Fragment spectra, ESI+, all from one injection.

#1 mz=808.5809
ms2 = [(808.5781, 14, "precursor"), (749.5053, 15, "C41H75NaO8P+ loss of C3H9N"), (625.5145, 35), (603.5347, 7, "C39H71O4+"), (185.0763, 5), (184.0730, 47), (146.9814, 100, "C2H5NaO4P+"), (124.9997, 14), (123.1165, 3), (121.1008, 3), (109.1010, 9, "C8H13+"), (107.0852, 6, "C8H11+"), (98.9840, 3), (97.1008, 4), (95.0853, 29, "C7H11+"), (93.0697, 8, "C7H9+"), (91.0539, 4), (86.0962, 92, "C5H12N+"), (85.1010, 5, "C6H13+"), (83.0854, 7, "C6H11+"), (81.0697, 29, "C6H9+"), (79.0540, 10, "C6H7+"), (71.0854, 10, "C5H11+"), (71.0729, 20), (69.0698, 13, "C5H9+"), (67.0542, 31, "C5H7+"), (60.0808, 3), (57.0701, 17, "C4H9+")]
ID: Ion C44H84NNaO8P+, likely [M+Na]+ of C44H84NO8P; structure open. Class: Glycerophospholipids. tR 5.5 min.

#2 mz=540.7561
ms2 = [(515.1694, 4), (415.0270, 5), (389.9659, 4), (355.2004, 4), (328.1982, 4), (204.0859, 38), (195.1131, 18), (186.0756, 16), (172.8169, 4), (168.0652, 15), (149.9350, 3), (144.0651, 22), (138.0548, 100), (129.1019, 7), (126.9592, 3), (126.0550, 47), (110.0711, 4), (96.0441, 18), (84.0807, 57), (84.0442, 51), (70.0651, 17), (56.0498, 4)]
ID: Fragments with one fitting formula: 168.0652 C8H10NO3+, 144.0651 C6H10NO3+, 138.0548 C7H8NO2+, 129.1019 C6H13N2O+, 126.0550 C6H8NO2+, 96.0441 C5H6NO+, 84.0807 C5H10N+, 84.0442 C4H6NO+, 70.0651 C4H8N+. tR 1.9 min.

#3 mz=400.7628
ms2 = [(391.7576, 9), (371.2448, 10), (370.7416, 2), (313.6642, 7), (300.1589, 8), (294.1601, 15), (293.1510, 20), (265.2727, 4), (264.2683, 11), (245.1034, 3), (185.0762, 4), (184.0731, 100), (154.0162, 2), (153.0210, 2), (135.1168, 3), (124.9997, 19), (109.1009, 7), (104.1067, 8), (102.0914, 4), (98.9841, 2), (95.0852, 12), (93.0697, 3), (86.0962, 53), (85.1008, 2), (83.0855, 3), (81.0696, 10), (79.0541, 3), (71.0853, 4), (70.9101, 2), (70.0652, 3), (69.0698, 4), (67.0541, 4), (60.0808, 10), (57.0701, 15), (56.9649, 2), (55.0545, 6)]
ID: Fragments with one fitting formula: 109.1009 C8H13+, 104.1067 C5H14NO+, 95.0852 C7H11+, 86.0962 C5H12N+, 81.0696 C6H9+, 60.0808 C3H10N+, 57.0701 C4H9+, 55.0545 C4H7+. tR 5.7 min.

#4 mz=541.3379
ms2 = [(541.3370, 43, "precursor"), (377.2528, 4), (362.2424, 3), (342.2386, 3), (248.1274, 8, "C14H18NO3+"), (244.1288, 4), (191.0699, 59, "C11H11O3+"), (187.1077, 5, "C8H15N2O3+"), (183.1486, 4, "C10H19N2O+"), (163.0750, 11, "C10H11O2+"), (155.1174, 6, "C8H15N2O+"), (151.0751, 5, "C9H11O2+"), (148.0514, 3), (136.0756, 8, "C8H10NO+"), (129.1382, 8, "C7H17N2+"), (129.1019, 20, "C6H13N2O+"), (120.0806, 16, "C8H10N+"), (116.0703, 8, "C5H10NO2+"), (115.0863, 4), (112.1118, 22, "C7H14N+"), (110.0711, 25, "C5H8N3+"), (107.0489, 8, "C7H7O+"), (102.0547, 5, "C4H8NO2+"), (101.0708, 5, "C4H9N2O+"), (98.0963, 4, "C6H12N+"), (87.0550, 3), (86.0962, 39, "C5H12N+"), (84.0806, 49, "C5H10N+"), (84.0442, 22, "C4H6NO+"), (83.0602, 3), (74.0599, 5, "C3H8NO+"), (72.0807, 31, "C4H10N+"), (70.0651, 100, "C4H8N+"), (60.0446, 6, "C2H6NO+"), (56.0497, 9, "C3H6N+"), (55.0544, 4, "C4H7+")]
ID: Tentative composition C30H45N4O5+. tR 2.2 min.

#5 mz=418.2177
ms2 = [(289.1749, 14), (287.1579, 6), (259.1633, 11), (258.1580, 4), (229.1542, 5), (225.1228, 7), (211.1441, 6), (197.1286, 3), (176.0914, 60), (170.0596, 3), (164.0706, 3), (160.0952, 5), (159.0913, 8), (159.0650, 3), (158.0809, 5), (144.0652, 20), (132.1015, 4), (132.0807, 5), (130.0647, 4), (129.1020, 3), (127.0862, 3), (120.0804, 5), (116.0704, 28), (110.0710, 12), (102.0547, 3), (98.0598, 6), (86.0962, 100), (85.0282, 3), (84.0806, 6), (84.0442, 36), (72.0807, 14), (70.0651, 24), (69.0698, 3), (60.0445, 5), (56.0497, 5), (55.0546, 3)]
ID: Neutral losses: C5H7NO3 to 289.1749. Fragments with one fitting formula: 159.0913 C10H11N2+, 158.0809 C7H12NO3+, 144.0652 C6H10NO3+, 120.0804 C8H10N+, 116.0704 C5H10NO2+, 110.0710 C5H8N3+, 98.0598 C5H8NO+, 86.0962 C5H12N+, 84.0806 C5H10N+, 84.0442 C4H6NO+, 72.0807 C4H10N+, 70.0651 C4H8N+, 56.0497 C3H6N+. Formula candidates: C18H32N3O8+, score 0.25. tR 2.4 min.

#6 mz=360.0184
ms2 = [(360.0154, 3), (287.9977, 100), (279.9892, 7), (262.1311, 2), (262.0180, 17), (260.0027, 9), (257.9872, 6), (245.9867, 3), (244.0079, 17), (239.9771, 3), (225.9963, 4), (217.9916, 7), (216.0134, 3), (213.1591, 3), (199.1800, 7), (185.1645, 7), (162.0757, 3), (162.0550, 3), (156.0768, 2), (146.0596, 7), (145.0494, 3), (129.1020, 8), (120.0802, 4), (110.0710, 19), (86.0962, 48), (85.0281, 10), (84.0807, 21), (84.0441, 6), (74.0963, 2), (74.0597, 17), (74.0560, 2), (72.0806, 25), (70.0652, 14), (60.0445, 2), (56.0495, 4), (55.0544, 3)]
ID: Fragments with one fitting formula: 129.1020 C6H13N2O+, 110.0710 C5H8N3+, 86.0962 C5H12N+, 85.0281 C4H5O2+, 84.0807 C5H10N+, 84.0441 C4H6NO+, 74.0597 C3H8NO+, 72.0806 C4H10N+, 70.0652 C4H8N+. tR 1.5 min.

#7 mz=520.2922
ms2 = [(520.2919, 25, "precursor"), (502.2822, 29, "C25H44NO7S+ loss of H2O"), (367.2467, 100, "C21H35O5+"), (364.1771, 19, "C16H30NO6S+"), (349.2361, 44, "C21H33O4+"), (293.2103, 30, "C18H29O3+"), (285.1692, 24, "C15H25O5+"), (275.1999, 27, "C18H27O2+"), (267.1584, 27, "C15H23O4+"), (243.1222, 21, "C12H19O5+"), (229.1428, 59, "C12H21O4+"), (218.1203, 12, "C10H20NO2S+"), (193.1219, 39, "C12H17O2+"), (155.1062, 15, "C9H15O2+"), (151.1116, 11, "C10H15O+"), (139.1114, 13, "C9H15O+"), (123.0802, 20, "C8H11O+"), (119.0853, 13, "C9H11+"), (109.1009, 48, "C8H13+"), (107.0851, 13, "C8H11+"), (105.0696, 13, "C8H9+"), (97.0645, 14, "C6H9O+"), (95.0853, 34, "C7H11+"), (95.0489, 24, "C6H7O+"), (93.0697, 22, "C7H9+"), (91.0540, 20, "C7H7+"), (86.0962, 13, "C5H12N+"), (83.0853, 23, "C6H11+"), (81.0697, 34, "C6H9+"), (81.0333, 51, "C5H5O+"), (79.0540, 21, "C6H7+"), (71.0854, 11, "C5H11+"), (69.0698, 11, "C5H9+"), (67.0542, 49, "C5H7+"), (55.0544, 19, "C4H7+"), (55.0181, 12, "C3H3O+")]
ID: Tentative composition C25H46NO8S+. tR 2.6 min.

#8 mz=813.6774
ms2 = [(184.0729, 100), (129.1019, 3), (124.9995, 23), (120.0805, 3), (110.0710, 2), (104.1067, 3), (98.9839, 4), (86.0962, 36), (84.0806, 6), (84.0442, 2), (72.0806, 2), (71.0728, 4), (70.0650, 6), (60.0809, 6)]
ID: Fragments with one fitting formula: 86.0962 C5H12N+, 84.0806 C5H10N+, 70.0650 C4H8N+, 60.0809 C3H10N+. tR 5.8 min.

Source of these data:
Species: Mus musculus
Mass spectrometer: Q Exactive
Sample: method: C8 reverse phase, positive ESI, Q Exactive Plus, ddMS2; time: 12 days; health: Chagas disease (infected); stomach position: right; material: stomach tissue
Project: Mice GIMap Stomach Positive
